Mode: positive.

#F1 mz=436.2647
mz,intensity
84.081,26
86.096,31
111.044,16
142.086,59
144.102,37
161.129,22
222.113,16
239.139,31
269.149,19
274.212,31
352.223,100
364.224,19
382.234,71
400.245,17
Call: Precursor loses 2 H2O to 400.245, 3 H2O to 382.234, C6H10O5 to 274.212. Low-mass fragments fit 161.129 C7H17N2O2+, 144.102 C7H14NO2+, 142.086 C7H12NO2+, 111.044 C6H7O2+, 86.096 C5H12N+, 84.081 C5H10N+. Commonly read as 86.096 (leucine or isoleucine immonium), 84.081 (lysine or pipecolate immonium), though other structures fit. Ranked ion formulas (unconfirmed): C19H38N3O8+ (score 0.33, explains 96%). Elutes at 0.5 min.

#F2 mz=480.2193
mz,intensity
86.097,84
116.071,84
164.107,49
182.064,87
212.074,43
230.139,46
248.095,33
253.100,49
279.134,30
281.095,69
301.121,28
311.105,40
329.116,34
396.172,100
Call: Best ion formula, uncertain: C19H34N3O11+. A better scan would help confirm this. Elutes at 0.5 min.

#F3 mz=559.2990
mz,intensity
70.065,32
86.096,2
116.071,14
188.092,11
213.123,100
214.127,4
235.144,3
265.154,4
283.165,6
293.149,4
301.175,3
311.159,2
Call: Low-mass fragments fit 116.071 C5H10NO2+, 70.065 C4H8N+. Commonly read as 70.065 (proline immonium), though other structures fit. Elutes at 0.5 min.

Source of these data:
Sample origin: Homo sapiens
Acquired on: Q Exactive
Study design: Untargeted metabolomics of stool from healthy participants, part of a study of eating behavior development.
Method: C18 RP-UHPLC, Q Exactive, positive mode
Material: stool
Clinical group: healthy
Extract: ethanol-water (9:1)
Study: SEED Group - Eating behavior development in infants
